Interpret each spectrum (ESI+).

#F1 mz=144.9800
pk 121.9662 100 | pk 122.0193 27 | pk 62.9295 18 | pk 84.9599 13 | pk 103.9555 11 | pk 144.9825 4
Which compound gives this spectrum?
Likely inorganic or metal-containing ion. Confidence 0.80. Eluted at 338 s.

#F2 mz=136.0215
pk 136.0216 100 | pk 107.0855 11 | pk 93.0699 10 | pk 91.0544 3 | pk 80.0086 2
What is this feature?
Tentative composition C7H6NS+. Eluted at 341 s.

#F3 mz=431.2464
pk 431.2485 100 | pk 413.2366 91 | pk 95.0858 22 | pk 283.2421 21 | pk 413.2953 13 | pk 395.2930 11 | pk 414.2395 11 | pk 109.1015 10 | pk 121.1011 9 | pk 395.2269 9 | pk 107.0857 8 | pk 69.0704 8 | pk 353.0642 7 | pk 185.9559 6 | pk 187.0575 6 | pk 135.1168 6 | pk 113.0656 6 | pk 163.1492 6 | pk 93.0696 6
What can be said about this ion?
Mass differences fit H2O to 413.2366. Small ions: 135.1168 C10H15+, 121.1011 C9H13+, 109.1015 C8H13+, 107.0857 C8H11+, 95.0858 C7H11+, 93.0696 C7H9+, 69.0704 C5H9+. Eluted at 344 s.

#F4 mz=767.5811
pk 357.2789 100 C24H37O2+ | pk 358.2831 15 | pk 339.2682 13 C24H35O+ | pk 135.1167 8 C10H15+ | pk 321.2567 7 C24H33+ | pk 215.1793 6 C16H23+ | pk 221.1535 6 C14H21O2+ | pk 243.2107 6 C18H27+ | pk 161.1325 6 C12H17+ | pk 195.1377 5 C12H19O2+ | pk 229.1953 4 C17H25+ | pk 109.1011 4 C8H13+ | pk 175.1483 4 C13H19+ | pk 149.1324 4 C11H17+ | pk 121.1010 4 C9H13+ | pk 81.0701 4 C6H9+ | pk 95.0856 4 C7H11+ | pk 189.1635 4 | pk 247.1682 4 | pk 201.1631 4 | pk 147.1171 4 | pk 107.0856 3
Which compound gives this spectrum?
[M+H]+ of C48H78O7; a weak lead is CC(CCC(=O)OC1CCC2(C)C(CCC3C2CC(O)C2(C)C(C(C)CCC(=O)O)CCC32)C1)C1CCC2C3CCC4CC(O)CCC4(C)C3CC(O)C12C or something close to it. Confidence 0.51. Eluted at 346 s.

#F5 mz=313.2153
pk 313.2156 100 C21H29O2+ precursor | pk 171.1168 29 C13H15+ | pk 119.0855 26 C9H11+ | pk 145.1010 9 C11H13+ | pk 157.1012 9 C12H13+ | pk 185.1325 7 C14H17+ | pk 185.0964 7 C13H13O+ | pk 133.1009 6 C10H13+ | pk 159.1161 6 C12H15+ | pk 183.1168 4 C14H15+ | pk 199.1480 3 C15H19+ | pk 143.0853 3 C11H11+ | pk 117.0696 3 C9H9+ | pk 55.0547 2 C4H7+ | pk 277.1959 2 C21H25+ (2 H2O lost) | pk 135.1169 2 C10H15+ | pk 173.1331 2 C13H17+ | pk 131.0852 2 C10H11+ | pk 93.0700 2 C7H9+ | pk 147.1172 2 C11H15+ | pk 95.0853 2 C7H11+ | pk 121.1017 2 C9H13+
What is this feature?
Tentative composition C21H29O2+. Confidence 0.81. Eluted at 347 s.

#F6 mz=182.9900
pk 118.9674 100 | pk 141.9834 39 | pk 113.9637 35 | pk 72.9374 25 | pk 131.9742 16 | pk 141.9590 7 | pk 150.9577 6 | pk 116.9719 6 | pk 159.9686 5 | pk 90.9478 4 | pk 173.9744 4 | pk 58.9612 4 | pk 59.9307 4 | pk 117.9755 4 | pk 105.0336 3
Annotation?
Likely inorganic or metal-containing ion. Confidence 0.80. Eluted at 353 s.

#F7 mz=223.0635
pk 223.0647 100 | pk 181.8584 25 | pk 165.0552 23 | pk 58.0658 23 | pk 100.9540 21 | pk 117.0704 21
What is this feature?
Likely inorganic or metal-containing ion. This scan alone may not settle the call. Confidence 0.78. Eluted at 354 s.

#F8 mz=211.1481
pk 155.0855 100 C12H11+ (C4H8 lost) | pk 211.1485 24 C16H19+ precursor | pk 99.0443 13 | pk 128.9504 9 | pk 88.9527 8 | pk 146.9611 7 | pk 95.0859 5 C7H11+ | pk 156.0887 5 | pk 169.1004 5 C13H13+ (C3H6 lost) | pk 137.1652 4 | pk 152.0429 4 | pk 69.0451 3
Which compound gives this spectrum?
The ion is C16H19+. This scan alone may not settle the call. Confidence 0.96. Eluted at 355 s.

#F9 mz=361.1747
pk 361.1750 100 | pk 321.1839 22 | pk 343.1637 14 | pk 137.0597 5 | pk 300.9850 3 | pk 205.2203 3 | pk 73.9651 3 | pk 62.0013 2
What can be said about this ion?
Mass differences fit H2O to 343.1637. Formula candidates: C15H31NaO6P+ (score 0.08, explains 62%). Eluted at 355 s.

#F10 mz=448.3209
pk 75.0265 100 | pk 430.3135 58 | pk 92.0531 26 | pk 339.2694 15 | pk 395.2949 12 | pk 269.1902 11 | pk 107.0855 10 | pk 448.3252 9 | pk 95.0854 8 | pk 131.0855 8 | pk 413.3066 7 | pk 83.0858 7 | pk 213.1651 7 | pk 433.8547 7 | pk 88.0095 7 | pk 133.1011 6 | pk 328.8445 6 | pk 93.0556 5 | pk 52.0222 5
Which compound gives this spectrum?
Small ions: 133.1011 C10H13+, 131.0855 C10H11+, 107.0855 C8H11+, 95.0854 C7H11+, 83.0858 C6H11+. Eluted at 356 s.

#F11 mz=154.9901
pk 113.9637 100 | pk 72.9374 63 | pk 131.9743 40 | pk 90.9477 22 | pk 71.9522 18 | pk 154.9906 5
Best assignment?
Likely inorganic or metal-containing ion. Confidence 0.80. Eluted at 358 s.

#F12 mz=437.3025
pk 437.3029 100 C27H42NaO3+ precursor | pk 199.1692 18 C12H23O2+ | pk 107.0863 6 C8H11+ | pk 223.7644 5 | pk 97.8604 4
Best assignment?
Tentative composition C27H42NaO3+. Confidence 0.51. Eluted at 359 s.
Possible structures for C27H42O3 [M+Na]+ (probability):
- Metenolone enanthate, CCCCCCC(=O)OC1CCC2C3CCC4CC(=O)C=C(C)C4(C)C3CCC12C: 0.30
- not listed: 0.70

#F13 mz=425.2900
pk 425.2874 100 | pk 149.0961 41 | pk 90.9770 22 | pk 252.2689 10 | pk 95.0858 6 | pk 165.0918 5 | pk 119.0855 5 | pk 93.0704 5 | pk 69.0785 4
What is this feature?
Small ions: 165.0918 C10H13O2+, 149.0961 C10H13O+, 119.0855 C9H11+, 95.0858 C7H11+, 93.0704 C7H9+. Eluted at 362 s.

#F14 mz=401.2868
pk 401.2878 100 C20H42NaO6+ precursor | pk 115.0366 38 C3H8NaO3+ | pk 383.3322 4 | pk 360.1637 4 | pk 359.1587 3 | pk 95.0854 2 C7H11+ | pk 107.0856 2 C8H11+ | pk 81.0701 2 C6H9+ | pk 159.1171 1 | pk 145.1021 1
Identity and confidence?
Ion C20H42NaO6+, likely [M+Na]+ of C20H42O6; structure open. This scan alone may not settle the call. Confidence 0.80. Eluted at 363 s.

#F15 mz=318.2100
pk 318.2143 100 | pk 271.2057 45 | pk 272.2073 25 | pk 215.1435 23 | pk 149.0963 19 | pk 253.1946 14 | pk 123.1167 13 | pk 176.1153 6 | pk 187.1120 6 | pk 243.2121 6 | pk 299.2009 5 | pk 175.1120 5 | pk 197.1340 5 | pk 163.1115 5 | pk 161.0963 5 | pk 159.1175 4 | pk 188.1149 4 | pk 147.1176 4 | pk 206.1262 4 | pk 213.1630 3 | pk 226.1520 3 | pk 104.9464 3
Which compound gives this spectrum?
Small ions: 123.1167 C9H15+. Eluted at 366 s.

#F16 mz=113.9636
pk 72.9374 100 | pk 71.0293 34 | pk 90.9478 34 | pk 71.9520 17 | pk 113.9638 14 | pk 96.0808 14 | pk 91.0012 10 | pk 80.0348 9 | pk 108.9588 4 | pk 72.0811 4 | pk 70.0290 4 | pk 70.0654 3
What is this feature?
Likely iron adduct ion: FeC2H4NO+. Confidence 0.97. Eluted at 366 s.

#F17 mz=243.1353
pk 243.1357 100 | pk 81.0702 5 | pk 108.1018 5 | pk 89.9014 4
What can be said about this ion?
The ion is C14H20NaO2+. This ion alone may not settle the call. Eluted at 367 s.

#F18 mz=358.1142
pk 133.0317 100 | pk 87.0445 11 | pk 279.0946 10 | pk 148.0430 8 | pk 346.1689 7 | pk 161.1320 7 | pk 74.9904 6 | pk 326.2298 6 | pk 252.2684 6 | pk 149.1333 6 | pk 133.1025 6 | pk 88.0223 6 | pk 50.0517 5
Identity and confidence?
Small ions: 87.0445 C4H7O2+. Eluted at 367 s.

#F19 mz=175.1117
pk 175.1121 100 C12H15O+ precursor | pk 147.1174 16 C11H15+ (CO lost) | pk 130.0318 8 | pk 88.0213 5 | pk 105.0702 5 C8H9+ (C4H6O lost) | pk 91.0548 4 C7H7+ (C5H8O lost) | pk 119.0865 4 C9H11+ (C3H4O lost) | pk 83.9500 4 | pk 57.0289 4 | pk 133.1014 4 C10H13+ (C2H2O lost)
Identity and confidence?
The ion is C12H15O+. This scan alone may not settle the call. Confidence 0.90. Eluted at 368 s.
Possible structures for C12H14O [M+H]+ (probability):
- 5-(3-methylidenecyclohexa-1,5-dien-1-yl)pent-3-en-2-one, C=C1C=C(CC=CC(C)=O)C=CC1: 0.06
- 5,8-dimethyl-3,4-dihydro-1H-naphthalen-2-one, Cc1ccc(C)c2c1CCC(=O)C2: 0.05
- 4-methyl-3,5,6,7-tetrahydro-2H-cyclopenta[f][1]benzofuran, Cc1c2c(cc3c1CCO3)CCC2: 0.04
- not listed: 0.85

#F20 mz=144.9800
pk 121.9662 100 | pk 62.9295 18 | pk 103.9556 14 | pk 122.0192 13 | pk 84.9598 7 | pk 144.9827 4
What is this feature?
Likely inorganic or metal-containing ion. Confidence 0.80. Eluted at 369 s.

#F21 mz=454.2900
pk 313.2735 100 C19H37O3+ | pk 62.0605 32 C2H8NO+ | pk 155.0107 19 C3H8O5P+ | pk 57.0705 15 C4H9+ | pk 95.0855 14 C7H11+ | pk 71.0858 12 C5H11+ | pk 282.2799 11 C18H36NO+ | pk 85.1015 7 C6H13+ | pk 314.2758 5 | pk 81.0702 4 | pk 83.0858 4 | pk 109.1018 3
Identity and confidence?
A weak lead: LPE 16:0, C21H44NO7P, [M+H]+. Confidence 0.65. Eluted at 370 s.

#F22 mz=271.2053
pk 109.1012 100 C8H13+ | pk 271.2069 75 C19H27O+ precursor | pk 90.0549 14 | pk 95.0854 14 C7H11+ | pk 243.2111 11 C18H27+ (CO lost) | pk 189.1267 10 C13H17O+ (C6H10 lost) | pk 229.1913 8 | pk 165.9238 7 | pk 54.9758 7 | pk 133.1015 7 C10H13+ | pk 201.1626 7 | pk 194.7674 7 | pk 187.1477 7 C14H19+ (C5H8O lost) | pk 73.0979 6 | pk 84.0761 6
What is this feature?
Tentative composition C19H27O+. Confidence 0.74. Eluted at 370 s.
Possible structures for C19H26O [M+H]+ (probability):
- CC(C=CC1=C(C)CCCC1(C)C)=C1C=C(C=O)CC1: 0.07
- CC1=C2CCC3C(CCC4=CC(O)C=CC43C)C2CC1: 0.04
- not listed: 0.89

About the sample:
Species: Rattus norvegicus
Mass spectrometer: Q Exactive
Preparation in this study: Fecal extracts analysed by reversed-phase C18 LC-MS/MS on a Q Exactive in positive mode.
Treatment: prebiotic diet
Setting: normal light-dark cycle
Material: feces
Title: ONR Primary - Rat - fecal
